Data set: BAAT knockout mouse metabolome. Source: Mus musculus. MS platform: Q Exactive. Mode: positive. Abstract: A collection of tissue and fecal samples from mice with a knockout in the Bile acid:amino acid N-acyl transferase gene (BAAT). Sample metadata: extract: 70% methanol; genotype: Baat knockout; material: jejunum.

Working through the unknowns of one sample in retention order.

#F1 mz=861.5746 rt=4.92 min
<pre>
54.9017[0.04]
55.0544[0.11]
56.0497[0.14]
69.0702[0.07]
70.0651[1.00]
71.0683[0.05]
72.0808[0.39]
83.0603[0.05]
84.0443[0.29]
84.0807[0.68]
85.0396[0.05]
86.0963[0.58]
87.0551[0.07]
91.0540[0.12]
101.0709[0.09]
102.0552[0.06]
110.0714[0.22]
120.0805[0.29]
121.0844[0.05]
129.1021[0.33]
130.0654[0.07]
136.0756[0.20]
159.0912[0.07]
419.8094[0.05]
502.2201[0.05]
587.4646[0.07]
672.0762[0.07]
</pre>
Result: By mass alone: 129.1021 C6H13N2O+, 86.0963 C5H12N+, 84.0807 C5H10N+, 72.0808 C4H10N+, 70.0651 C4H8N+. Possible markers: 86.0963 (leucine or isoleucine immonium), 84.0807 (lysine or pipecolate immonium), 70.0651 (proline immonium).

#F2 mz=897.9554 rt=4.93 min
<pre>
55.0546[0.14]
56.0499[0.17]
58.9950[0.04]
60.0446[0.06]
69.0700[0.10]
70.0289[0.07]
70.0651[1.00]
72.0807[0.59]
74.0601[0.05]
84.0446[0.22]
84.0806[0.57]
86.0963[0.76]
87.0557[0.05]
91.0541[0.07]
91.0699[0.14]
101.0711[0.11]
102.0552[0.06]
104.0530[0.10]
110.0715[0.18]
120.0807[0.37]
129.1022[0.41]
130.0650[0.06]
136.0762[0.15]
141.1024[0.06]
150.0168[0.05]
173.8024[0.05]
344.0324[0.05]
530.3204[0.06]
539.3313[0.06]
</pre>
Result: By mass alone: 129.1022 C6H13N2O+, 86.0963 C5H12N+, 84.0806 C5H10N+, 72.0807 C4H10N+, 70.0651 C4H8N+. Possible markers: 86.0963 (leucine or isoleucine immonium), 84.0806 (lysine or pipecolate immonium), 70.0651 (proline immonium).

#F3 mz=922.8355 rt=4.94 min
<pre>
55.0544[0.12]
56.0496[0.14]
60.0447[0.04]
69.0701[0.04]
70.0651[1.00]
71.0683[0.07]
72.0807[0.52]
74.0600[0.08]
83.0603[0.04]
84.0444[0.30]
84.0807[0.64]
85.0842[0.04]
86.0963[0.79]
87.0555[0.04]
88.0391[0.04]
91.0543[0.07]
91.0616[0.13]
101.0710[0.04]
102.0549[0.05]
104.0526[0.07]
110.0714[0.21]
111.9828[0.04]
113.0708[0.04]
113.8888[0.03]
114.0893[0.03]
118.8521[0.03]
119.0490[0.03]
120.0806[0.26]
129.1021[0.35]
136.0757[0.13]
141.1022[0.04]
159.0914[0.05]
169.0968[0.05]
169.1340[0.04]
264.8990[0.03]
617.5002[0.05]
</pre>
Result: By mass alone: 129.1021 C6H13N2O+, 86.0963 C5H12N+, 84.0807 C5H10N+, 72.0807 C4H10N+, 70.0651 C4H8N+. Possible markers: 86.0963 (leucine or isoleucine immonium), 84.0807 (lysine or pipecolate immonium), 70.0651 (proline immonium).

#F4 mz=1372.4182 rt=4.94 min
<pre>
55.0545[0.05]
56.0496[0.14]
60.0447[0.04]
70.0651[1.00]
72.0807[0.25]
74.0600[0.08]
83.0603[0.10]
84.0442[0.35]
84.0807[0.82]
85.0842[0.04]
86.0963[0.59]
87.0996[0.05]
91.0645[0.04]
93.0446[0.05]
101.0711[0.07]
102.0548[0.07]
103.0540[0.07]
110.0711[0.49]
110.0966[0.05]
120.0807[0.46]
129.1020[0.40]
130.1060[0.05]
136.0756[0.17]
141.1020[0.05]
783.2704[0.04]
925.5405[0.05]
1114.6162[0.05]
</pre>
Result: By mass alone: 120.0807 C8H10N+, 110.0711 C5H8N3+, 86.0963 C5H12N+, 84.0807 C5H10N+, 70.0651 C4H8N+. Possible markers: 120.0807 (phenylalanine immonium), 110.0711 (histidine immonium), 86.0963 (leucine or isoleucine immonium).

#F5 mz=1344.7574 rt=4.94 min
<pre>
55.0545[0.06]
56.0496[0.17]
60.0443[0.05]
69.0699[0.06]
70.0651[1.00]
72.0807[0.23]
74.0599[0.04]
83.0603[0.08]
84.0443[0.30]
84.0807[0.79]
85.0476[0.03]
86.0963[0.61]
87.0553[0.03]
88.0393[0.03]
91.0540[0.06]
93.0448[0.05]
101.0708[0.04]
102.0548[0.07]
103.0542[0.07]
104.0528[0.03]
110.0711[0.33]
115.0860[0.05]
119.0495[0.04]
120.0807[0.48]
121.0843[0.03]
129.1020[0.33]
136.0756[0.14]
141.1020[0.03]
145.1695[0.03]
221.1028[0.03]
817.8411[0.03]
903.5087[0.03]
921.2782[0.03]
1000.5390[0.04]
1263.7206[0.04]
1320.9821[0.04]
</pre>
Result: By mass alone: 120.0807 C8H10N+, 110.0711 C5H8N3+, 86.0963 C5H12N+, 84.0807 C5H10N+, 70.0651 C4H8N+. Possible markers: 120.0807 (phenylalanine immonium), 110.0711 (histidine immonium), 86.0963 (leucine or isoleucine immonium).

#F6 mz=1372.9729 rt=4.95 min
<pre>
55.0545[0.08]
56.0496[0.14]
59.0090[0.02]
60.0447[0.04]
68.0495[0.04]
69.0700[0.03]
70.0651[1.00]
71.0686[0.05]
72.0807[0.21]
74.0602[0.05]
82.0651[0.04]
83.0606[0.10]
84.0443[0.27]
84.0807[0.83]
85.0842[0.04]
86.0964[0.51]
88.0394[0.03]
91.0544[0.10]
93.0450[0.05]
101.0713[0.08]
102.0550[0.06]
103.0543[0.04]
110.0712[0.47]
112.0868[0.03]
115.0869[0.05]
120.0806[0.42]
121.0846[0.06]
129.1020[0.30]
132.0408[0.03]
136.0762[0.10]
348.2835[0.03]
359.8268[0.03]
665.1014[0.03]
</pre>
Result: By mass alone: 120.0806 C8H10N+, 110.0712 C5H8N3+, 86.0964 C5H12N+, 84.0807 C5H10N+, 70.0651 C4H8N+. Possible markers: 120.0806 (phenylalanine immonium), 110.0712 (histidine immonium), 86.0964 (leucine or isoleucine immonium).

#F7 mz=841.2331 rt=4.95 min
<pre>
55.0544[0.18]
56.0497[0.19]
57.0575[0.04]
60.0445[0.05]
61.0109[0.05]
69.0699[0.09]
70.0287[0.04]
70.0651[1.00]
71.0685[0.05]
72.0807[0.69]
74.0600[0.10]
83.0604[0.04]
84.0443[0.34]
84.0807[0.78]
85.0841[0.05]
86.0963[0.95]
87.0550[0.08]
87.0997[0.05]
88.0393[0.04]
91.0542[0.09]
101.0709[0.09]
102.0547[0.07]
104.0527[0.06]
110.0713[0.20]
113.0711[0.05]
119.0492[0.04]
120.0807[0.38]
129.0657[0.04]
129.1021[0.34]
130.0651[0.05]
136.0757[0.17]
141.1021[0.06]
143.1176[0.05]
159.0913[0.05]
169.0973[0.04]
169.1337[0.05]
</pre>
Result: By mass alone: 120.0807 C8H10N+, 86.0963 C5H12N+, 84.0807 C5H10N+, 72.0807 C4H10N+, 70.0651 C4H8N+. Possible markers: 120.0807 (phenylalanine immonium), 86.0963 (leucine or isoleucine immonium), 84.0807 (lysine or pipecolate immonium).

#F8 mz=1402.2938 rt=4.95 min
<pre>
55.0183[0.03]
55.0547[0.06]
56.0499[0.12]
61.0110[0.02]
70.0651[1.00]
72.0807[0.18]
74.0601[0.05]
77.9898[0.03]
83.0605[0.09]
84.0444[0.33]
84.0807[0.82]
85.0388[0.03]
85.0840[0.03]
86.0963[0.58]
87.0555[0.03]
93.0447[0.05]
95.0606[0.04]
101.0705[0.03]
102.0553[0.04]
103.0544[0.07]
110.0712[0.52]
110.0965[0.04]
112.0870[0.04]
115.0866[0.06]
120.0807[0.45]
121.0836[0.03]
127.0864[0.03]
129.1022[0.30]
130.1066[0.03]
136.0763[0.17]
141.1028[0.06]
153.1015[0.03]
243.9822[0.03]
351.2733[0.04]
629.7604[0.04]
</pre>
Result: By mass alone: 120.0807 C8H10N+, 110.0712 C5H8N3+, 86.0963 C5H12N+, 84.0807 C5H10N+, 70.0651 C4H8N+. Possible markers: 120.0807 (phenylalanine immonium), 110.0712 (histidine immonium), 86.0963 (leucine or isoleucine immonium).

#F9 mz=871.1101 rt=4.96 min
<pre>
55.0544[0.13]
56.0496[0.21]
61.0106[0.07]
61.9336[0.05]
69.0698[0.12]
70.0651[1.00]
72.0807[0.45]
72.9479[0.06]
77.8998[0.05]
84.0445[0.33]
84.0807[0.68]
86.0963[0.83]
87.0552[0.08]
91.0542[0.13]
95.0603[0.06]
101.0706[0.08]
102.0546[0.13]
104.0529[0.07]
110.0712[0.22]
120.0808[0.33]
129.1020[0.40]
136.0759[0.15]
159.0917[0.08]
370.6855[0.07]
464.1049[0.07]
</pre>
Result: By mass alone: 129.1020 C6H13N2O+, 86.0963 C5H12N+, 84.0807 C5H10N+, 72.0807 C4H10N+, 70.0651 C4H8N+. Possible markers: 86.0963 (leucine or isoleucine immonium), 84.0807 (lysine or pipecolate immonium), 70.0651 (proline immonium).

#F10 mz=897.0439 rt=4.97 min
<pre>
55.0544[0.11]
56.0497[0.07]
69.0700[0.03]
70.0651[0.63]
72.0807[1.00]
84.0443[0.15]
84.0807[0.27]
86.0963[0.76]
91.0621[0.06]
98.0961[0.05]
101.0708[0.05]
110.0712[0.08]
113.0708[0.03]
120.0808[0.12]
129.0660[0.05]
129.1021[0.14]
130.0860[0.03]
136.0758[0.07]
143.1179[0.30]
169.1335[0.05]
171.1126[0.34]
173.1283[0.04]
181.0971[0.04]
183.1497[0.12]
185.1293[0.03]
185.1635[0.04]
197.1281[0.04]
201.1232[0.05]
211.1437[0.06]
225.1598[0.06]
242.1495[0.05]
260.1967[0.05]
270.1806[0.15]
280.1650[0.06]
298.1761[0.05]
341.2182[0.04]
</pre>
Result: By mass alone: 171.1126 C8H15N2O2+, 143.1179 C7H15N2O+, 86.0963 C5H12N+, 72.0807 C4H10N+, 70.0651 C4H8N+. Possible markers: 86.0963 (leucine or isoleucine immonium), 70.0651 (proline immonium).

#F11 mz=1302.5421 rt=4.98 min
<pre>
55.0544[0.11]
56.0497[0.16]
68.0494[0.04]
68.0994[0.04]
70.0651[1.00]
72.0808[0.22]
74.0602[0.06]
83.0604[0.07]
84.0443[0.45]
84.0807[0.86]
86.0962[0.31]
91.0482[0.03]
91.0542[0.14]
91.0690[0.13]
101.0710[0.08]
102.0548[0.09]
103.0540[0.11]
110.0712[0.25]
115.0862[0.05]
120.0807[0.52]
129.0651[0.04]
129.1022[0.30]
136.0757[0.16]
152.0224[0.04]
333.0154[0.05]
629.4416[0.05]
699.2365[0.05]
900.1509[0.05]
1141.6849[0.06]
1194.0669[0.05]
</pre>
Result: By mass alone: 120.0807 C8H10N+, 86.0962 C5H12N+, 84.0807 C5H10N+, 84.0443 C4H6NO+, 70.0651 C4H8N+. Possible markers: 120.0807 (phenylalanine immonium), 86.0962 (leucine or isoleucine immonium), 84.0807 (lysine or pipecolate immonium).

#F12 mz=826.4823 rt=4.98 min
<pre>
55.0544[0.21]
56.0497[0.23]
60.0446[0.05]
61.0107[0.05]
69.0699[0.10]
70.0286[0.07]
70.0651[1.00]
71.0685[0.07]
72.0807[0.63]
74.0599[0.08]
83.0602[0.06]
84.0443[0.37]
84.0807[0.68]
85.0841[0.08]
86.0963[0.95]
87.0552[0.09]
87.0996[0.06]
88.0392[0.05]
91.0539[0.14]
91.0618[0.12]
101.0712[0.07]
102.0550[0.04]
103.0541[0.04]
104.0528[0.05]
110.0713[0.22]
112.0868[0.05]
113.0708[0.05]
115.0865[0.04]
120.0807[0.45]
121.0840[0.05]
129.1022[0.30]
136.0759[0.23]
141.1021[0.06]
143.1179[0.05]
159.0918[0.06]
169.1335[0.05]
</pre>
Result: By mass alone: 120.0807 C8H10N+, 86.0963 C5H12N+, 84.0807 C5H10N+, 72.0807 C4H10N+, 70.0651 C4H8N+. Possible markers: 120.0807 (phenylalanine immonium), 86.0963 (leucine or isoleucine immonium), 84.0807 (lysine or pipecolate immonium).

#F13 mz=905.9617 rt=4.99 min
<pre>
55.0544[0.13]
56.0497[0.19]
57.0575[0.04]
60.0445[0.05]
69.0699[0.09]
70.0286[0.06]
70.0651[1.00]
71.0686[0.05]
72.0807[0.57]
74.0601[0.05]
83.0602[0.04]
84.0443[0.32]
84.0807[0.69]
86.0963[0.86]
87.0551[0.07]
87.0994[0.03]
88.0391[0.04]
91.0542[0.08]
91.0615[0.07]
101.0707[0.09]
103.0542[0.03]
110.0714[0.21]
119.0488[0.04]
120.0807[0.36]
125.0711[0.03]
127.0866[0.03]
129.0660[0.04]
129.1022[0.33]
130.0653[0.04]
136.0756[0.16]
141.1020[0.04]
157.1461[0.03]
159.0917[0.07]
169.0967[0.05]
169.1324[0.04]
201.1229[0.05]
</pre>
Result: By mass alone: 120.0807 C8H10N+, 86.0963 C5H12N+, 84.0807 C5H10N+, 72.0807 C4H10N+, 70.0651 C4H8N+. Possible markers: 120.0807 (phenylalanine immonium), 86.0963 (leucine or isoleucine immonium), 84.0807 (lysine or pipecolate immonium).

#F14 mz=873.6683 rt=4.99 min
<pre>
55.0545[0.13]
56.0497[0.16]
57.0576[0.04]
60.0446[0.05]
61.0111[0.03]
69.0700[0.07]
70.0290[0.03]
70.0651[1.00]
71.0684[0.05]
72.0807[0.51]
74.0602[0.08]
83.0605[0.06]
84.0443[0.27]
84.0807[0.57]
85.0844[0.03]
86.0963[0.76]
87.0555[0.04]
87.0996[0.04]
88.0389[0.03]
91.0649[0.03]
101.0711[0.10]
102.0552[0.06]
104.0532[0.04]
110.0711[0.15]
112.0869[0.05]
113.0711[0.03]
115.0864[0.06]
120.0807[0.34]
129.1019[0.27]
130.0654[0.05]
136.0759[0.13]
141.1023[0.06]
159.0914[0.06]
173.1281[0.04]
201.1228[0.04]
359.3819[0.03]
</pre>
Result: By mass alone: 120.0807 C8H10N+, 86.0963 C5H12N+, 84.0807 C5H10N+, 72.0807 C4H10N+, 70.0651 C4H8N+. Possible markers: 120.0807 (phenylalanine immonium), 86.0963 (leucine or isoleucine immonium), 84.0807 (lysine or pipecolate immonium).

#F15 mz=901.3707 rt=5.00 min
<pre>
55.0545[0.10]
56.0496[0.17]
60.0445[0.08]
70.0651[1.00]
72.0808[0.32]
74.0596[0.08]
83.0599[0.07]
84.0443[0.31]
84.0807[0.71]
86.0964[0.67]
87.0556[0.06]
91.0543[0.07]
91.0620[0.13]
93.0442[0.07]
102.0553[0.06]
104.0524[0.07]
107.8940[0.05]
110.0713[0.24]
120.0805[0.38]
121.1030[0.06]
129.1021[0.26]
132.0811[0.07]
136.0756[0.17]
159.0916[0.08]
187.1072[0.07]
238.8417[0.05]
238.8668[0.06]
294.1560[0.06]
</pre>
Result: By mass alone: 120.0805 C8H10N+, 86.0964 C5H12N+, 84.0807 C5H10N+, 72.0808 C4H10N+, 70.0651 C4H8N+. Possible markers: 120.0805 (phenylalanine immonium), 86.0964 (leucine or isoleucine immonium), 84.0807 (lysine or pipecolate immonium).
